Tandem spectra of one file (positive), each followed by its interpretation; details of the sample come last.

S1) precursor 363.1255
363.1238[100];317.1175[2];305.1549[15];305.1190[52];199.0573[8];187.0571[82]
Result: C13H24NaO10+; most likely C13H24O10 as [M+Na]+. No structure assigned. RT = 4.3 min.
Fragment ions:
- 187.0571: C6H12NaO5+
- 199.0573: C7H12NaO5+
- 363.1238: precursor

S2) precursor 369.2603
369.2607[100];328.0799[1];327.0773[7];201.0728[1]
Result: Ion formula probably C19H38NaO5+. This ion alone may not settle the call. RT = 20.2 min

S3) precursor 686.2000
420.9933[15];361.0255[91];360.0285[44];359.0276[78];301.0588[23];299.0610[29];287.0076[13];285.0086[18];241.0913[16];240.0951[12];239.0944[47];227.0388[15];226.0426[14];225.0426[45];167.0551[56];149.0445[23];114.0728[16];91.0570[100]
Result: Small ions: 149.0445 C5H9O5+. RT = 24.8 min

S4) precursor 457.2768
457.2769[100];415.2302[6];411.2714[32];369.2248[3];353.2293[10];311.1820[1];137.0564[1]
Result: Ion formula probably C22H42NaO8+. RT = 18.0 min.
Fragment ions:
- 311.1820: C15H28NaO5+
- 353.2293: C18H34NaO5+
- 369.2248: C18H34NaO6+ loss of C4H8O2
- 411.2714: C21H40NaO6+ loss of CH2O2
- 415.2302: C19H36NaO8+ loss of C3H6
- 457.2769: precursor

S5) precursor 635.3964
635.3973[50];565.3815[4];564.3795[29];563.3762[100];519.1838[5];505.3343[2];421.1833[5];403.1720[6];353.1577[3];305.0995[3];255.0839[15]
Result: C30H60NaO12+; most likely C30H60O12 as [M+Na]+. No structure assigned. This ion alone may not settle the call. RT = 15.8 min

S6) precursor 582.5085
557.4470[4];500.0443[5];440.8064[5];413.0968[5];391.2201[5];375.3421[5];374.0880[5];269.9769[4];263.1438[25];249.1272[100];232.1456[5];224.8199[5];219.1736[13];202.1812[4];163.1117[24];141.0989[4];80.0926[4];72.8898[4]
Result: Small ions: 163.1117 C11H15O+. Ranked ion formulas (unconfirmed): C35H68NO5+ (score 0.47, explains 36%). RT = 23.4 min

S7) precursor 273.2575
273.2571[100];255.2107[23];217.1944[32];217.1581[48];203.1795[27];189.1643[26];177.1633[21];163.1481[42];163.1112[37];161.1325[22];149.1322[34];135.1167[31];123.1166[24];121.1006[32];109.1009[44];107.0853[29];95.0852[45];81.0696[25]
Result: Ion formula C20H33+; adduct and structure open. RT = 20.9 min.
Fragment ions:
- 81.0696: C6H9+
- 95.0852: C7H11+
- 107.0853: C8H11+
- 109.1009: C8H13+
- 121.1006: C9H13+
- 123.1166: C9H15+
- 135.1167: C10H15+
- 149.1322: C11H17+
- 161.1325: C12H17+
- 163.1481: C12H19+
- 177.1633: C13H21+ loss of C7H12
- 189.1643: C14H21+ loss of C6H12
- 203.1795: C15H23+ loss of C5H10
- 217.1944: C16H25+ loss of C4H8
- 273.2571: precursor
Possible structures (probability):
- Sclareol, C=CC(C)(O)CCC1C(C)(O)CCC2C(C)(C)CCCC21C as [M+H-2H2O]+ 14%
- Sandaracopimaradiene, C=CC1(C)C=C2CCC3C(C)(C)CCCC3(C)C2CC1 as [M+H]+ 6%
- not listed 80%

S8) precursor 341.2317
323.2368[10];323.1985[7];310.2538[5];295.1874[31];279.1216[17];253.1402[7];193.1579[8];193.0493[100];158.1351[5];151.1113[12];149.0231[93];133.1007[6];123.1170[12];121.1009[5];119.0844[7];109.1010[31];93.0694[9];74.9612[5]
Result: Ion formula probably C19H33O5+. RT = 15.3 min

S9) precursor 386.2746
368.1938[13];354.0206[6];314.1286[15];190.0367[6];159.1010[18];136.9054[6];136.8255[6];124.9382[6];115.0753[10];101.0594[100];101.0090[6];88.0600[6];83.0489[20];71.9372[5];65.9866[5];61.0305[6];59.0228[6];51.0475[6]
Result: Ion formula probably C17H40NO8+. This ion alone may not settle the call. RT = 8.4 min.
Fragment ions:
- 83.0489: C5H7O+
- 101.0594: C5H9O2+
- 115.0753: C6H11O2+
- 159.1010: C8H15O3+

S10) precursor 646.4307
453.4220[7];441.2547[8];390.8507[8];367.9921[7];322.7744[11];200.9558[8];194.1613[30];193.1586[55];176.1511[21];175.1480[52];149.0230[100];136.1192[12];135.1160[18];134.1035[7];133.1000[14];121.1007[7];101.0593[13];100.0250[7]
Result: Small ions: 135.1160 C10H15+, 121.1007 C9H13+, 101.0593 C5H9O2+. RT = 21.7 min

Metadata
Source given for the study: environmental samples
Instrument: Q Exactive
Preparation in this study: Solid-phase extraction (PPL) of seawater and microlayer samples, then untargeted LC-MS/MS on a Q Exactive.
This injection: material: filter; extract: solid-phase extraction (PPL); setting: seaspray mesocosm
Data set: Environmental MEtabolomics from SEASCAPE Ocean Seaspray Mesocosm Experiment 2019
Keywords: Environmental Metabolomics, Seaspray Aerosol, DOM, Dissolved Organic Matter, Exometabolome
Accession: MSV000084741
